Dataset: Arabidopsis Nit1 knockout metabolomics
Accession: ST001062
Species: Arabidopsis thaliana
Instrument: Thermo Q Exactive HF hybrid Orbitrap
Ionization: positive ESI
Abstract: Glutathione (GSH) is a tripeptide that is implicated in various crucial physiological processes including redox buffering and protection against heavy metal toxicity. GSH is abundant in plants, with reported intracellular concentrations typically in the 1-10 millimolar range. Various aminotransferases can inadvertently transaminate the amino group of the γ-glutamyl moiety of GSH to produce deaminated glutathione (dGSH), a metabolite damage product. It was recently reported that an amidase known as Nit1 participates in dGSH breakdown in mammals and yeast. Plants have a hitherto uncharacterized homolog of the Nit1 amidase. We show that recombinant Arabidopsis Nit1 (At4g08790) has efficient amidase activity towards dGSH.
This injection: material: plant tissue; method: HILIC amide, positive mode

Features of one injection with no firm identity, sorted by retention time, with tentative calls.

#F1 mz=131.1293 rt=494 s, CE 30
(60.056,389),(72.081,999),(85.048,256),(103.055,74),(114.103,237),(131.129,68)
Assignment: Likely Agmatine, N=C(N)NCCCCN or a close isomer (C5H14N4, [M+H]+). Likely class: Organonitrogen compounds. (p = 0.85).
Structure candidates for C5H14N4 [M+H]+, most likely first: 0.47 Agmatine, N=C(N)NCCCCN | 0.53 not listed
Annotated peaks: 131.129 = C5H15N4+ precursor | 114.103 = C5H12N3+ (NH3 lost) | 72.081 = C4H10N+ (CH5N3 lost)

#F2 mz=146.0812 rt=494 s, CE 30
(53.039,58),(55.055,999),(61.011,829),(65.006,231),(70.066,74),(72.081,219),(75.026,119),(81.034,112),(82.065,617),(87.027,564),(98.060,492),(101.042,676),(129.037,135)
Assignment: [M+H]+ of C6H11NO3; a weak lead is N-Isobutyrylglycine, CC(C)C(=O)NCC(=O)O or something close to it. The spectrum may be mixed.

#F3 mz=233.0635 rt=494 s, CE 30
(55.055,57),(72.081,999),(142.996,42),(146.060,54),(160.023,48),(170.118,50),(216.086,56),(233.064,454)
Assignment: By mass alone: 55.055 C4H7+. The spectrum may be mixed.
